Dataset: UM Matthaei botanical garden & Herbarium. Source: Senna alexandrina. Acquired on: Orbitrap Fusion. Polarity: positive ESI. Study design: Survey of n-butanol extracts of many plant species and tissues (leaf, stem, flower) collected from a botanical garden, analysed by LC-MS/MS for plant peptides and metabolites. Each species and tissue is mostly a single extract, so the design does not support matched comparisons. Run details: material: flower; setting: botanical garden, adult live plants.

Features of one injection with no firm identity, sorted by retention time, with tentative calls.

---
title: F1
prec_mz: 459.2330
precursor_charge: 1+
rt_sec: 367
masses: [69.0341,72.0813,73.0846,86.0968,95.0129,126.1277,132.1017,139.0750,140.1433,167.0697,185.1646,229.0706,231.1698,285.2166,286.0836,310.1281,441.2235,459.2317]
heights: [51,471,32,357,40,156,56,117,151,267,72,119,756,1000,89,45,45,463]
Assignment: Ranked ion formulas (unconfirmed): C21H35N2O9+ (91% of fragment height). The first would be C21H34N2O9 as [M+H]+. If C21H35N2O9+: fragments: 441.2235 C21H33N2O8+, 310.1281 C15H20NO6+, 285.2166 C15H29N2O3+, 231.1698 C11H23N2O3+, 229.0706 C10H13O6+, 185.1646 C10H21N2O+, 167.0697 C9H11O3+, 140.1433 C9H18N+, 139.0750 C8H11O2+, 132.1017 C6H14NO2+, 126.1277 C8H16N+, 95.0129 C5H3O2+, 86.0968 C5H12N+, 72.0813 C4H10N+, 69.0341 C4H5O+. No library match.

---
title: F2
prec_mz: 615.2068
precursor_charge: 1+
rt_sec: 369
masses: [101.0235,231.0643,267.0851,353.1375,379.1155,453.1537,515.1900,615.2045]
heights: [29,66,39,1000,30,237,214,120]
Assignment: Likely formula C31H34O13 ([M+H]+, ion C31H35O13+). Confidence 0.73.
Annotated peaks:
- 231.0643: C13H11O4+
- 353.1375: C21H21O5+
- 453.1537: C25H25O8+
- 515.1900: C27H31O10+
- 615.2045: precursor

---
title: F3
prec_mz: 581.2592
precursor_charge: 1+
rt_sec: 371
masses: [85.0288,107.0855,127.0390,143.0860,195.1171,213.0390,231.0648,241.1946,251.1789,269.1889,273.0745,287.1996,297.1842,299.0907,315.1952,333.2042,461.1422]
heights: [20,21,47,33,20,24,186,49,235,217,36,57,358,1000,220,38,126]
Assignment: Ion formula probably C29H41O12+. Confidence 0.81.
Annotated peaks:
- 127.0390: C6H7O3+
- 231.0648: C13H11O4+
- 241.1946: C18H25+
- 251.1789: C19H23+
- 269.1889: C19H25O+
- 287.1996: C19H27O2+
- 297.1842: C20H25O2+
- 299.0907: C17H15O5+
- 315.1952: C20H27O3+

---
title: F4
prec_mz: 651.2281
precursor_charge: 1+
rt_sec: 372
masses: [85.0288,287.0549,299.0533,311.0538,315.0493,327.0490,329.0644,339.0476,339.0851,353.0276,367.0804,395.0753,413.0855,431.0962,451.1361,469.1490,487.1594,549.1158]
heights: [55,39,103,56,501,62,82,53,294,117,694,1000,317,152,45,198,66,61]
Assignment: Ion formula probably C31H39O15+. A better scan would help confirm this. Confidence 0.73.
Annotated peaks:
- 85.0288: C4H5O2+
- 311.0538: C17H11O6+
- 315.0493: C16H11O7+
- 327.0490: C17H11O7+
- 329.0644: C17H13O7+
- 339.0851: C19H15O6+
- 367.0804: C20H15O7+
- 413.0855: C21H17O9+
- 431.0962: C21H19O10+
- 469.1490: C25H25O9+
- 487.1594: C25H27O10+

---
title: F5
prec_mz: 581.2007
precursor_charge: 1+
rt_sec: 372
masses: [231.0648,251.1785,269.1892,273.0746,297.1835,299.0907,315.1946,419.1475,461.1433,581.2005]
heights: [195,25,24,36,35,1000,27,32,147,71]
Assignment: Ion formula probably C31H33O11+. A better scan would help confirm this. Confidence 0.76.
Annotated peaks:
- 231.0648: C13H11O4+
- 299.0907: C17H15O5+
- 461.1433: C23H25O10+
- 581.2005: precursor

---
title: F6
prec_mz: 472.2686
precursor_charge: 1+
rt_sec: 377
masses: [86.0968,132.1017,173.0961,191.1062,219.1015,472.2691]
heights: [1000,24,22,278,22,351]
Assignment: Ion formula probably C27H38NO6+. A better scan would help confirm this. Confidence 0.82.
Annotated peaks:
- 86.0968: C5H12N+
- 191.1062: C12H15O2+
- 472.2691: precursor

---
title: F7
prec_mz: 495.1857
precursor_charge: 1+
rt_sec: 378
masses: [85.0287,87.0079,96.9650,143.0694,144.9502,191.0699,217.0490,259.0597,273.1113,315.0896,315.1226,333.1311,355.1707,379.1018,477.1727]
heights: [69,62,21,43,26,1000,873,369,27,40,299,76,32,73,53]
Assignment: Ion formula probably C24H31O11+. Confidence 0.81.
Annotated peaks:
- 85.0287: C4H5O2+
- 87.0079: C3H3O3+
- 191.0699: C11H11O3+
- 217.0490: C12H9O4+
- 259.0597: C14H11O5+
- 315.1226: C18H19O5+
- 379.1018: C18H19O9+

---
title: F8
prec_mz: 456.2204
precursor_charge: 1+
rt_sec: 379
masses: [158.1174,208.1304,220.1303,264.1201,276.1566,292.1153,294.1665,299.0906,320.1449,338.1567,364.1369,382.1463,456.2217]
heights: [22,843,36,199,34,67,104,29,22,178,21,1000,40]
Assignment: Mass differences fit C6H10O5 to 294.1665. Ranked ion formulas (unconfirmed): C20H35NNaO9+ (93% of fragment height). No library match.

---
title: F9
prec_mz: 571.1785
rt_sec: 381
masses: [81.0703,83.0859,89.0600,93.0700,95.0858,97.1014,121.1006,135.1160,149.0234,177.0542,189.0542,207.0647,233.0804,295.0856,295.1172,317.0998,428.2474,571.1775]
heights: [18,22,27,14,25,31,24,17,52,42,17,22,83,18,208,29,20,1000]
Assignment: Ion formula probably C27H32NaO12+. Confidence 0.88.
Annotated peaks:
- 81.0703: C6H9+
- 83.0859: C6H11+
- 89.0600: C4H9O2+
- 93.0700: C7H9+
- 95.0858: C7H11+
- 97.1014: C7H13+
- 121.1006: C9H13+
- 135.1160: C10H15+
- 149.0234: C8H5O3+
- 177.0542: C10H9O3+
- 189.0542: C11H9O3+
- 207.0647: C11H11O4+
- 233.0804: C13H13O4+
- 295.1172: C15H19O6+
- 317.0998: C15H18NaO6+
- 571.1775: precursor

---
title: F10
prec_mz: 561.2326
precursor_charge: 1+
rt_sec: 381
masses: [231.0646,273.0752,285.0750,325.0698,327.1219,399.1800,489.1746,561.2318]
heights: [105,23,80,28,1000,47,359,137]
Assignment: Ranked ion formulas (unconfirmed): C29H37O11+ (100% of fragment height). The first would be C29H36O11 as [M+H]+. If C29H37O11+: assigned ions: 489.1746 C25H29O10+, 399.1800 C23H27O6+, 327.1219 C19H19O5+, 285.0750 C16H13O5+, 231.0646 C13H11O4+. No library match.

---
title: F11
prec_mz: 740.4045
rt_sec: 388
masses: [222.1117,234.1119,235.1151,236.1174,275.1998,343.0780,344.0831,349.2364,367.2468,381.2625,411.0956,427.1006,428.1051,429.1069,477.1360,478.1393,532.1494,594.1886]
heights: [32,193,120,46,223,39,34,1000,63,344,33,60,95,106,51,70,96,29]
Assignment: Ion formula probably C34H62NO16+. Confidence 0.77.
Annotated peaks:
- 234.1119: C13H16NO3+
- 275.1998: C18H27O2+
- 349.2364: C21H33O4+
- 367.2468: C21H35O5+
- 381.2625: C22H37O5+
- 428.1051: C14H22NO14+
- 478.1393: C15H28NO16+

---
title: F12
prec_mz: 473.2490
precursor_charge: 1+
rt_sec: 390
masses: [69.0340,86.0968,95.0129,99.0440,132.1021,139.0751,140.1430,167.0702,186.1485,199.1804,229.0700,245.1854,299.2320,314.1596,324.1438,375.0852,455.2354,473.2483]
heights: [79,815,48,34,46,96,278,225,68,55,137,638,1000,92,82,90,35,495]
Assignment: Ranked ion formulas (unconfirmed): C22H37N2O9+ (86% of fragment height). The first would be C22H36N2O9 as [M+H]+. If C22H37N2O9+: fragment formulas: 324.1438 C16H22NO6+, 314.1596 C15H24NO6+, 299.2320 C16H31N2O3+, 245.1854 C12H25N2O3+, 229.0700 C10H13O6+, 199.1804 C11H23N2O+, 186.1485 C10H20NO2+, 167.0702 C9H11O3+, 140.1430 C9H18N+, 139.0751 C8H11O2+, 132.1021 C6H14NO2+, 95.0129 C5H3O2+, 86.0968 C5H12N+, 69.0340 C4H5O+. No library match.

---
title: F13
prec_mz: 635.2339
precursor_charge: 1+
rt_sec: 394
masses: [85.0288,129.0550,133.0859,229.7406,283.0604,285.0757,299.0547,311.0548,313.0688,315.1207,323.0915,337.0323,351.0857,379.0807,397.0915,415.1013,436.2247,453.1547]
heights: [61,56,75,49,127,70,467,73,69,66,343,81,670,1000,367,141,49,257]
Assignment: Ion formula probably C31H39O14+. Confidence 0.51.
Annotated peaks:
- 85.0288: C4H5O2+
- 129.0550: C6H9O3+
- 133.0859: C6H13O3+
- 283.0604: C16H11O5+
- 285.0757: C16H13O5+
- 299.0547: C16H11O6+
- 311.0548: C17H11O6+
- 323.0915: C19H15O5+
- 351.0857: C20H15O6+
- 397.0915: C21H17O8+
- 415.1013: C21H19O9+
- 453.1547: C25H25O8+

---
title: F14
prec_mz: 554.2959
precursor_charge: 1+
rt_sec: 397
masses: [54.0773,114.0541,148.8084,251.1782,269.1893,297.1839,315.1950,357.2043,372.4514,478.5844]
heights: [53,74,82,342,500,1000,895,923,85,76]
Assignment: Likely formula C28H40O10 ([M+NH4]+, ion C28H44NO10+). Confidence 0.80.
Annotated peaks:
- 269.1893: C19H25O+
- 297.1839: C20H25O2+
- 315.1950: C20H27O3+

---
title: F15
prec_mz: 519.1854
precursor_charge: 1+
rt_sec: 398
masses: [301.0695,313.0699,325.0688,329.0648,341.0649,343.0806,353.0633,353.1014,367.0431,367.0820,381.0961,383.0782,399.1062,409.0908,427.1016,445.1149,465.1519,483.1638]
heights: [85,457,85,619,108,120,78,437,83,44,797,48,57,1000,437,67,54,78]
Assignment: Likely formula C26H30O11 ([M+H]+, ion C26H31O11+). Some main peaks are unassigned, so the spectrum may be mixed.

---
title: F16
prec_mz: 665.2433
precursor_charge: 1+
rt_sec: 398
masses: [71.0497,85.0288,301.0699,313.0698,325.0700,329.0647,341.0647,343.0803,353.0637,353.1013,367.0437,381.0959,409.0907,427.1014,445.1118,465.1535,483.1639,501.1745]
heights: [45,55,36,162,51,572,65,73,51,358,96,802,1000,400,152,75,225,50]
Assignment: Likely formula C32H40O15 ([M+H]+, ion C32H41O15+). Confidence 0.74.
Annotated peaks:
- 71.0497: C4H7O+
- 85.0288: C4H5O2+
- 313.0698: C17H13O6+
- 325.0700: C18H13O6+
- 329.0647: C17H13O7+
- 341.0647: C18H13O7+
- 343.0803: C18H15O7+
- 353.1013: C20H17O6+
- 381.0959: C21H17O7+
- 427.1014: C22H19O9+
- 445.1118: C22H21O10+
- 483.1639: C26H27O9+
- 501.1745: C26H29O10+

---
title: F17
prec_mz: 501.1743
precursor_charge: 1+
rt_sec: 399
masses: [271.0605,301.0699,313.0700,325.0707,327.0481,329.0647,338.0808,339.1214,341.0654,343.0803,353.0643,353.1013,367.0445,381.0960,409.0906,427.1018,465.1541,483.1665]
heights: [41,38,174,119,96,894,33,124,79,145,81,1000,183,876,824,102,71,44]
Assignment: Ion formula probably C26H29O10+. Confidence 0.81.
Annotated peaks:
- 271.0605: C15H11O5+
- 313.0700: C17H13O6+
- 325.0707: C18H13O6+
- 329.0647: C17H13O7+
- 339.1214: C20H19O5+
- 341.0654: C18H13O7+
- 343.0803: C18H15O7+
- 353.0643: C19H13O7+
- 353.1013: C20H17O6+
- 381.0960: C21H17O7+
- 427.1018: C22H19O9+
- 465.1541: C26H25O8+
- 483.1665: C26H27O9+

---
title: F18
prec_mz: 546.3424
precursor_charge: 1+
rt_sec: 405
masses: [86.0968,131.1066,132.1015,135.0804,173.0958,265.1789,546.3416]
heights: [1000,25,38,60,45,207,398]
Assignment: Ion formula probably C31H48NO7+. Confidence 0.68.
Annotated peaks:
- 86.0968: C5H12N+
- 135.0804: C9H11O+
- 173.0958: C12H13O+
- 265.1789: C16H25O3+
- 546.3416: precursor

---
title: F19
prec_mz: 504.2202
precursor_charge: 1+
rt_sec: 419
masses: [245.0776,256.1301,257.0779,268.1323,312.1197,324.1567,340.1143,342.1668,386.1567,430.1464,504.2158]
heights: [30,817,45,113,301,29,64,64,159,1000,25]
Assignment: Ranked ion formulas (unconfirmed): C24H35NNaO9+ (94% of fragment height). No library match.

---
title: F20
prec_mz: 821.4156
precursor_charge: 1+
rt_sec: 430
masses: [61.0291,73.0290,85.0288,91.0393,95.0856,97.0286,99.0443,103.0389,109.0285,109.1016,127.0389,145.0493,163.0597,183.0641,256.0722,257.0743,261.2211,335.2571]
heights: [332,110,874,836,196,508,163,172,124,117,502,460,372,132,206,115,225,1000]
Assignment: Ion formula probably C39H65O18+. Confidence 0.56.
Annotated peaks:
- 61.0291: C2H5O2+
- 73.0290: C3H5O2+
- 85.0288: C4H5O2+
- 91.0393: C3H7O3+
- 95.0856: C7H11+
- 97.0286: C5H5O2+
- 99.0443: C5H7O2+
- 103.0389: C4H7O3+
- 109.0285: C6H5O2+
- 109.1016: C8H13+
- 127.0389: C6H7O3+
- 145.0493: C6H9O4+
- 163.0597: C6H11O5+
- 256.0722: C15H12O4+•
- 261.2211: C18H29O+
- 335.2571: C21H35O3+

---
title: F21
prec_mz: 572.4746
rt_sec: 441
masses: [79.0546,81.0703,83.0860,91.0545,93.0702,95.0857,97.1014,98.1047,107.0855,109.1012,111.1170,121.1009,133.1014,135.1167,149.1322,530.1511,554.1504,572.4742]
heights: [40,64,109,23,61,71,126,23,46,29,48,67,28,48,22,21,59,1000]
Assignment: Ion formula probably C37H63O4+.

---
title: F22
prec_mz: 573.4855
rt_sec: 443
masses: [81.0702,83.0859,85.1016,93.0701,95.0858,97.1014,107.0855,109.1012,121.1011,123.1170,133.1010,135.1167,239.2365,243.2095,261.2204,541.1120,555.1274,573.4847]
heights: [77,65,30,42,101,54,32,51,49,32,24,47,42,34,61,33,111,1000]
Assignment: The ion is C37H65O4+. Likely class: Glycerolipids. Confidence 0.98.
Annotated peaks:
- 81.0702: C6H9+
- 83.0859: C6H11+
- 85.1016: C6H13+
- 93.0701: C7H9+
- 95.0858: C7H11+
- 97.1014: C7H13+
- 107.0855: C8H11+
- 109.1012: C8H13+
- 121.1011: C9H13+
- 123.1170: C9H15+
- 133.1010: C10H13+
- 135.1167: C10H15+
- 239.2365: C16H31O+
- 261.2204: C18H29O+
- 573.4847: precursor

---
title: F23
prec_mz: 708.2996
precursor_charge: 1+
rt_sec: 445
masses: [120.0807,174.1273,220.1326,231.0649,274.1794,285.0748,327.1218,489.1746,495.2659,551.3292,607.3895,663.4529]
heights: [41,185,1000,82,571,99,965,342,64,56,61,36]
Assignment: Fragments with one fitting formula: 174.1273 C12H16N+. Ranked ion formulas (unconfirmed): C31H51NO15P+ (91% of fragment height); C36H47NNaO12+ (88% of fragment height). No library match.

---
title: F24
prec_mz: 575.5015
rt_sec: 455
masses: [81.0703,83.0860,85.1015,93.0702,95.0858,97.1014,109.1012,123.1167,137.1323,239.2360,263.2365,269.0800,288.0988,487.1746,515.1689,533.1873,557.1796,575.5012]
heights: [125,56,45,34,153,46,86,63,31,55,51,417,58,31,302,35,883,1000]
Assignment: Ion formula probably C37H67O4+. A better scan would help confirm this.

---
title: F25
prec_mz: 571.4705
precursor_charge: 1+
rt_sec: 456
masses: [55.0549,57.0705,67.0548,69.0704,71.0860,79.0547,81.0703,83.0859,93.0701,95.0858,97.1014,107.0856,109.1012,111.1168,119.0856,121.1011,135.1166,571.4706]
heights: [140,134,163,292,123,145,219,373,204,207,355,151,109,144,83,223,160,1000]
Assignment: Ion formula probably C37H63O4+.
Annotated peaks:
- 55.0549: C4H7+
- 57.0705: C4H9+
- 67.0548: C5H7+
- 69.0704: C5H9+
- 71.0860: C5H11+
- 79.0547: C6H7+
- 81.0703: C6H9+
- 83.0859: C6H11+
- 93.0701: C7H9+
- 95.0858: C7H11+
- 97.1014: C7H13+
- 107.0856: C8H11+
- 109.1012: C8H13+
- 111.1168: C8H15+
- 119.0856: C9H11+
- 121.1011: C9H13+
- 135.1166: C10H15+
- 571.4706: precursor
